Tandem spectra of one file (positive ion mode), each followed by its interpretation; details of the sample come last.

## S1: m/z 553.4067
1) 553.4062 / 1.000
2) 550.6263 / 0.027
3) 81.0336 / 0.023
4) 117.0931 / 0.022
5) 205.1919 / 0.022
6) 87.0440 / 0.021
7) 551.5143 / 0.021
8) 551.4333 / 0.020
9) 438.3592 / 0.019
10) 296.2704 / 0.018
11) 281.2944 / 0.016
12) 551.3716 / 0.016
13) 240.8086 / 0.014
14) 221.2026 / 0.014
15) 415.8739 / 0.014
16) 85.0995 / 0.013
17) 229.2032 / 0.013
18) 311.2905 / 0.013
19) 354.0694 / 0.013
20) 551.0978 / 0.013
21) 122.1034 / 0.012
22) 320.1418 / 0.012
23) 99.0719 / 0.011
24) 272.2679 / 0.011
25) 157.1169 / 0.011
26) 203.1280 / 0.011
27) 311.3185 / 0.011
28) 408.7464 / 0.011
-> Ion formula probably C30H58NaO7+. A better scan would help confirm this. It comes off at 526 s.

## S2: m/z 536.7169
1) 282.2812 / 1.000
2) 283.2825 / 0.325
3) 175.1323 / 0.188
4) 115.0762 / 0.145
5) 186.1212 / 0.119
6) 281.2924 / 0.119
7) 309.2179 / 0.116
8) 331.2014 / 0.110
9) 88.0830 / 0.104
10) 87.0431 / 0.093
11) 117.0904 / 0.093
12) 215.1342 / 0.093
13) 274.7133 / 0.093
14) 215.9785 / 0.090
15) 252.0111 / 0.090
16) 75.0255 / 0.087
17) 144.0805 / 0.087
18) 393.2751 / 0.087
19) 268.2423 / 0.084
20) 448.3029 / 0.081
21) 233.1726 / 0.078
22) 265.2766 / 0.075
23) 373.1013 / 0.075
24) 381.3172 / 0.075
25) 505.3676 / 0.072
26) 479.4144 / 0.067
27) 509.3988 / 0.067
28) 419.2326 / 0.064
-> Low-mass fragments fit 144.0805 C10H10N+, 87.0431 C4H7O2+. No confident formula. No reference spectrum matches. It comes off at 526 s.

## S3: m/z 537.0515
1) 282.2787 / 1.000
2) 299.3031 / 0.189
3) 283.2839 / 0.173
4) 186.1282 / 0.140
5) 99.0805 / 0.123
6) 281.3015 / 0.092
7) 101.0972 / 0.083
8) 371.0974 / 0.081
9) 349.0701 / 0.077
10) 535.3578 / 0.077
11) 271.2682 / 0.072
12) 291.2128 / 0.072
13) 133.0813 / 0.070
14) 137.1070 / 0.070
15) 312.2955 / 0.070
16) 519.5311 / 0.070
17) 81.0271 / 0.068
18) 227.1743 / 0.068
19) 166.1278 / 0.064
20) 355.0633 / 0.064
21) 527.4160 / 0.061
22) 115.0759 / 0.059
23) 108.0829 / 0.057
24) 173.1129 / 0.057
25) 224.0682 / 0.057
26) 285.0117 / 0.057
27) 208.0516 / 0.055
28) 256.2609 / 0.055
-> Low-mass fragments fit 137.1070 C8H13N2+, 115.0759 C6H11O2+, 99.0805 C6H11O+. No confident formula. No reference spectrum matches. It comes off at 527 s.

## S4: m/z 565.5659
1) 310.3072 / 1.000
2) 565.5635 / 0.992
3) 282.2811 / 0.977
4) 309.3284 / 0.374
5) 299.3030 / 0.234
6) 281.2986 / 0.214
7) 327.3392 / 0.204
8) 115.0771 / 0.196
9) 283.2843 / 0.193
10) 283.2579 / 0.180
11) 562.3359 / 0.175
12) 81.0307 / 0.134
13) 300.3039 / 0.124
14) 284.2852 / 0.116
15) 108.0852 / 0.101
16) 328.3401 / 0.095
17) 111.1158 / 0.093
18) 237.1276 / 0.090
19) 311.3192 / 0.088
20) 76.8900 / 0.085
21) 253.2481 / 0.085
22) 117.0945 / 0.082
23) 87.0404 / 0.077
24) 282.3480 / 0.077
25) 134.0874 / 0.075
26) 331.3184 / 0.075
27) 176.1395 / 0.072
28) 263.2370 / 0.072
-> Ion formula probably C36H73N2O2+. It comes off at 528 s.

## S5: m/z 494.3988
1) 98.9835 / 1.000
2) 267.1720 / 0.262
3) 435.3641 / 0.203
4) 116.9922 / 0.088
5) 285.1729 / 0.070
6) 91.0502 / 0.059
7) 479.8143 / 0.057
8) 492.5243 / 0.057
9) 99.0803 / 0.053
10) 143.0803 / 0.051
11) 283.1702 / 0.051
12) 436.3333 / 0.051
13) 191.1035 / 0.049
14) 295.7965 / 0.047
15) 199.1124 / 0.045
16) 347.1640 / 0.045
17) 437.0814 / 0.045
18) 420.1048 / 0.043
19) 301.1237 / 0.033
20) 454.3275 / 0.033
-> Ion formula probably C26H57NO5P+. A better scan would help confirm this. Confidence 0.77. It comes off at 533 s.
Peak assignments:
98.9835 = H4O4P+
99.0803 = C6H11O+
267.1720 = C12H28O4P+

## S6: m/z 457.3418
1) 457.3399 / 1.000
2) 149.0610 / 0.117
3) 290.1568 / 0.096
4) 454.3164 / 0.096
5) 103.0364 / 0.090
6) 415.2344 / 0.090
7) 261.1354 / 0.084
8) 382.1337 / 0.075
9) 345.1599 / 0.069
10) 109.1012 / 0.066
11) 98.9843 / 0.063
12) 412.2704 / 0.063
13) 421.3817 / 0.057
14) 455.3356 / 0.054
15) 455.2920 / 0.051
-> Ion formula probably C28H45N2O3+. A better scan would help confirm this. It comes off at 535 s.

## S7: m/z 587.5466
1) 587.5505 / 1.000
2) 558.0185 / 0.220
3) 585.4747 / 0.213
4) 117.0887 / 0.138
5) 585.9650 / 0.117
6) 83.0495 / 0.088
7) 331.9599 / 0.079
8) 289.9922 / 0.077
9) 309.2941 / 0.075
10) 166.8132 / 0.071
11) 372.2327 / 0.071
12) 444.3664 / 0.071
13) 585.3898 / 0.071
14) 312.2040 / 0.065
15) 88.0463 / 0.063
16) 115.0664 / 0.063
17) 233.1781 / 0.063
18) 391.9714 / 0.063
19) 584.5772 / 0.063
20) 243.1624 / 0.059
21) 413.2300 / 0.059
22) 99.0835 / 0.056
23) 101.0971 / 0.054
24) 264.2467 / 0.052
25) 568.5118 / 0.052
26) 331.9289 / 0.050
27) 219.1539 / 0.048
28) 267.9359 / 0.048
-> Ion formula probably C36H72N2NaO2+. Another ion of the same compound would help confirm this. It comes off at 536 s.

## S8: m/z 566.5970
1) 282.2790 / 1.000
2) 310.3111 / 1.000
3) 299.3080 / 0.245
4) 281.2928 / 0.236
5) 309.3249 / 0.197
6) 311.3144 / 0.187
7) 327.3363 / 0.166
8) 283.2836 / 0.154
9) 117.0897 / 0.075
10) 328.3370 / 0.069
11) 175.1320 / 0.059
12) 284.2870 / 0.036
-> Candidate ion formulas, none certain: C36H76N3O+ (57% of fragment height). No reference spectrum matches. It comes off at 548 s.

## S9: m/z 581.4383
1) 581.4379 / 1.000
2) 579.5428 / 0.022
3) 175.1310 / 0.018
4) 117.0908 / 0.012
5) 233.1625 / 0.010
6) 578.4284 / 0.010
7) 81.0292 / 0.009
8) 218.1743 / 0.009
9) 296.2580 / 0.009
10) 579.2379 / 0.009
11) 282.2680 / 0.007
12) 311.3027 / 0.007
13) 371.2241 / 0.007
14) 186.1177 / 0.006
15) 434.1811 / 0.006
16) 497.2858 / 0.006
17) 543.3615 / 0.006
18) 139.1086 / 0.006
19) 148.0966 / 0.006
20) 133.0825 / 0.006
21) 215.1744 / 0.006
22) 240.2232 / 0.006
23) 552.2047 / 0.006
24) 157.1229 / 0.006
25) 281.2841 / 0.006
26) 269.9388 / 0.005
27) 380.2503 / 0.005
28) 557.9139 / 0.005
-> Ion formula probably C32H62NaO7+. Another ion of the same compound would help confirm this. It comes off at 551 s.

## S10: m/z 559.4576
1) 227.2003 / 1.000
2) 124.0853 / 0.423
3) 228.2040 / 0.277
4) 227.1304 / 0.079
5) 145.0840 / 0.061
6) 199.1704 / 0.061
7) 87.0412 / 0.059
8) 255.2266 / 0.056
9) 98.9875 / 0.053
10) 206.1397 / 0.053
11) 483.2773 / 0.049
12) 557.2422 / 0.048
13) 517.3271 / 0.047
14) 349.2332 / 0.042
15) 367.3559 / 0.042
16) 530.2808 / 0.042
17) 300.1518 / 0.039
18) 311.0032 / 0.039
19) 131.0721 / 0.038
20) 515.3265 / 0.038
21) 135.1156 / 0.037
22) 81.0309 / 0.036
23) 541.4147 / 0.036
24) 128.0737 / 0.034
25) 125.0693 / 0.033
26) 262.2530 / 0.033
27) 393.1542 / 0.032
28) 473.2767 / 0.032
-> C32H63O7+; most likely C32H62O7 as [M+H]+. No structure assigned. A better scan would help confirm this. Confidence 0.84. It comes off at 552 s.
Ranked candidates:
CCCCCCCCCCCC(=O)OCCOCCOCCOCCOC(=O)CCCCCCCCCCC as [M+H]+, p=45%
CCCCCCCCCCCC(=O)OCCOCCOCCOCCOCCOCCOCCCCCCCC as [M+H-H2O]+, p=7%
not listed, p=48%
Peak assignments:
227.2003 = C14H27O2+
367.3559 = C24H47O2+

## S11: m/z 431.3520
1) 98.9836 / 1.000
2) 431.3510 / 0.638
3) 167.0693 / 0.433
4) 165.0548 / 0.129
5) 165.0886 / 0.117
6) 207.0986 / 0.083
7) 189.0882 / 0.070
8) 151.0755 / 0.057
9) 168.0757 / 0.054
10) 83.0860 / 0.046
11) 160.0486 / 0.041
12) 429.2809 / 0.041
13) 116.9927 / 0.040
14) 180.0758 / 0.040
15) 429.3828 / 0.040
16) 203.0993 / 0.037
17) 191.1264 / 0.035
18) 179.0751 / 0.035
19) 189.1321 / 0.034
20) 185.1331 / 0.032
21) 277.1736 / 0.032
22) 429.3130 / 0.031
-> Ion formula probably C28H47O3+. A better scan would help confirm this. It comes off at 552 s.

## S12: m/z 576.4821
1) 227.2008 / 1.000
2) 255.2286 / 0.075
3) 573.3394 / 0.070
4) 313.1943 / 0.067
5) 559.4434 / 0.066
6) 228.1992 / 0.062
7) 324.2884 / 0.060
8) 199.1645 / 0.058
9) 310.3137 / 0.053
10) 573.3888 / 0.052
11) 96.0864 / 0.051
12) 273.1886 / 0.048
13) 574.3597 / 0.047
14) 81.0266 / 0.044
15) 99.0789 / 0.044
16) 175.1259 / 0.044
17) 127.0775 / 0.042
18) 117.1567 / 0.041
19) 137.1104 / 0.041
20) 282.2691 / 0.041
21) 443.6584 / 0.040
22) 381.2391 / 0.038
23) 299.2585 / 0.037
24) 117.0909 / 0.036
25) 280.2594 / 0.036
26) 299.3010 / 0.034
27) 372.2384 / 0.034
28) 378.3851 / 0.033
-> C32H66NO7+; most likely C32H62O7 as [M+NH4]+. No structure assigned. A better scan would help confirm this. Confidence 0.72. It comes off at 552 s.
Ranked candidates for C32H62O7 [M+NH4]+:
CCCCCCCCCCCC(=O)OCCOCCOCCOCCOC(=O)CCCCCCCCCCC, p=24%
not listed, p=76%
Peak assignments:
227.2008 = C14H27O2+

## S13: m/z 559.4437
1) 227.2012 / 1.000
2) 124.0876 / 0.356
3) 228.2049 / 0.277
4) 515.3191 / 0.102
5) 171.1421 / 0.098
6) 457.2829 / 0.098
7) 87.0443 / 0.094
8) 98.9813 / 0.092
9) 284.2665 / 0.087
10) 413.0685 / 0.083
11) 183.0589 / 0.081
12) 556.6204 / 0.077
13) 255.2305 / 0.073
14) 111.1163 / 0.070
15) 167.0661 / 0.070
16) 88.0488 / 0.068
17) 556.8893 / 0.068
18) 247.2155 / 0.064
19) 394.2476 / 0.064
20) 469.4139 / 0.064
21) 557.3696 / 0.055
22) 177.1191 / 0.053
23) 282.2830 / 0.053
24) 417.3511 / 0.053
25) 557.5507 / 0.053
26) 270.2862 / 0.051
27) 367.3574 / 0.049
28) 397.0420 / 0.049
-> Low-mass fragments fit 111.1163 C8H15+, 87.0443 C4H7O2+. No confident formula. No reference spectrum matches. It comes off at 555 s.

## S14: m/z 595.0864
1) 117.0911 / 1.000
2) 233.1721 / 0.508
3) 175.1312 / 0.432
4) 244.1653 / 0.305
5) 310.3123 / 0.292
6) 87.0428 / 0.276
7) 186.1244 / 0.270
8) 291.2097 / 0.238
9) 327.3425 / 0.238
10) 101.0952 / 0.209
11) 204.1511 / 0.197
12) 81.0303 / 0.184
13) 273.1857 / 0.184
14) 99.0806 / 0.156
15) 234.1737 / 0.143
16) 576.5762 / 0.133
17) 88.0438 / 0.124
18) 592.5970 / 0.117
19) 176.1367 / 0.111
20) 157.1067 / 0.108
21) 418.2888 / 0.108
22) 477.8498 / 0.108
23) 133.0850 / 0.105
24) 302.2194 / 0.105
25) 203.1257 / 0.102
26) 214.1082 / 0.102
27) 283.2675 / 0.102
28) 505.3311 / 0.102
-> Low-mass fragments fit 117.0911 C6H13O2+, 99.0806 C6H11O+. No confident formula. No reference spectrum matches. It comes off at 556 s.

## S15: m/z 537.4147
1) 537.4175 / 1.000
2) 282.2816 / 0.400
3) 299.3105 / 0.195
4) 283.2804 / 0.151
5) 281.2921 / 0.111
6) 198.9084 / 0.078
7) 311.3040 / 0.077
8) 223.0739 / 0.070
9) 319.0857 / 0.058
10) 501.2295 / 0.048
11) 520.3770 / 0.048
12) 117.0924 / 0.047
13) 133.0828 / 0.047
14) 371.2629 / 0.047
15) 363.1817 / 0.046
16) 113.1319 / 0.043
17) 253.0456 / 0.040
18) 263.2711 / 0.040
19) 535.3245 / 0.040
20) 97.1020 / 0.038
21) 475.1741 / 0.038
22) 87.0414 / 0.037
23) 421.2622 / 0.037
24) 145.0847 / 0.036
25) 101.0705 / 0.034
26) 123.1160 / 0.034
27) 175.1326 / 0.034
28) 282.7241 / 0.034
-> Low-mass fragments fit 123.1160 C9H15+, 113.1319 C8H17+, 101.0705 C4H9N2O+, 97.1020 C7H13+. No confident formula. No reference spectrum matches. It comes off at 557 s.

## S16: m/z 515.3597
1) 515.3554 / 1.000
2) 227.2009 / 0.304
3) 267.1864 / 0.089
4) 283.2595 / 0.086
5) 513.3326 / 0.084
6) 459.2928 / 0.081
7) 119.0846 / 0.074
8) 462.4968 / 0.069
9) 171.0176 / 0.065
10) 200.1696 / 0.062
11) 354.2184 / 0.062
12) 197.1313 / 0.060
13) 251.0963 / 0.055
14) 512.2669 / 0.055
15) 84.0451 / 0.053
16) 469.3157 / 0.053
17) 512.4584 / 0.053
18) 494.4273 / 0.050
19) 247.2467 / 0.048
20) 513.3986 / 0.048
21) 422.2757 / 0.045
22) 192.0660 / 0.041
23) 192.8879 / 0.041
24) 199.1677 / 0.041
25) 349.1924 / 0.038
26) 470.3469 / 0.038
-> Mass differences fit C2H6O to 469.3157. Low-mass fragments fit 119.0846 C9H11+, 84.0451 C4H6NO+. No confident formula. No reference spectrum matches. It comes off at 558 s.

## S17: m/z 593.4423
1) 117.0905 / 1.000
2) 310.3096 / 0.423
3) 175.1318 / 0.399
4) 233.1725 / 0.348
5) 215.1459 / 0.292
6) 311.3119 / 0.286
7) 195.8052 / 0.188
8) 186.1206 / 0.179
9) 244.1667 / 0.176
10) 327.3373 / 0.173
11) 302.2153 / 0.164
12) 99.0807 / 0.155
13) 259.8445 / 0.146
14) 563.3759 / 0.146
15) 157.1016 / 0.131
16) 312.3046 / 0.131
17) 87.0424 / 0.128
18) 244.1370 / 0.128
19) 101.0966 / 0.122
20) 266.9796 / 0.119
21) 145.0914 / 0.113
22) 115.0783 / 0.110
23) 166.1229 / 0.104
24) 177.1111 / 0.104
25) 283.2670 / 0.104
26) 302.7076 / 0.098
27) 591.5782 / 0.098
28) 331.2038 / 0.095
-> Low-mass fragments fit 166.1229 C10H16NO+, 157.1016 C12H13+, 101.0966 C6H13O+, 99.0807 C6H11O+. No confident formula. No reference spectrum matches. It comes off at 559 s.

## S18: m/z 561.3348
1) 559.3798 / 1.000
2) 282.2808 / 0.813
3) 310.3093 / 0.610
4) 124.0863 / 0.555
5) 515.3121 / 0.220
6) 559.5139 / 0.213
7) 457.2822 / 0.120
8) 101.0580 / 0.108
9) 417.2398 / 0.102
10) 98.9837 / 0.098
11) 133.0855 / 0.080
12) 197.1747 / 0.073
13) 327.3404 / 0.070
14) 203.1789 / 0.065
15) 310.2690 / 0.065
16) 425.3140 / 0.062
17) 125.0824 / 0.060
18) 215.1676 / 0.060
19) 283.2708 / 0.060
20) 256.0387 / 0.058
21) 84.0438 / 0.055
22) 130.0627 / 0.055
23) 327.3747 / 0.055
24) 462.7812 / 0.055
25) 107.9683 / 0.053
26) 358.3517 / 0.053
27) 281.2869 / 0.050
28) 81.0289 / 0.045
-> Low-mass fragments fit 124.0863 C6H10N3+, 84.0438 C4H6NO+. No confident formula. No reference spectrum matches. It comes off at 562 s.

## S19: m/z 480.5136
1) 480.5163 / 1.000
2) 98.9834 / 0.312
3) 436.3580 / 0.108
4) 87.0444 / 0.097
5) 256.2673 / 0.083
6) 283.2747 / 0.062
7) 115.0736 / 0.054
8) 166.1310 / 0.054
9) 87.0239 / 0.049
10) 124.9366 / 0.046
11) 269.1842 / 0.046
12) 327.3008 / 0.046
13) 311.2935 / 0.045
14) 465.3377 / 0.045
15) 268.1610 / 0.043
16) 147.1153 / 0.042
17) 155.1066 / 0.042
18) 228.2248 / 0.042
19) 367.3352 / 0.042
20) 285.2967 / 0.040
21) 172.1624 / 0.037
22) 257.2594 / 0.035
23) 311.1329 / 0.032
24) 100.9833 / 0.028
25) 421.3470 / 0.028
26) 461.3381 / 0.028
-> Ion formula probably C32H66NO+. A better scan would help confirm this. It comes off at 564 s.

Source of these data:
Sample origin: Homo sapiens
Mass spectrometer: maXis impact HD
Preparation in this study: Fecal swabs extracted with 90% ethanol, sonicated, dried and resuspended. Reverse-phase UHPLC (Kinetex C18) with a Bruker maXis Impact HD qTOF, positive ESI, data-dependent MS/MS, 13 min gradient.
Extract: 90% ethanol-water
Material: stool (fecal swab)
Method: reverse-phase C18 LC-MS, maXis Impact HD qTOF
Study: American Gut Phase 1 - Metabolomics
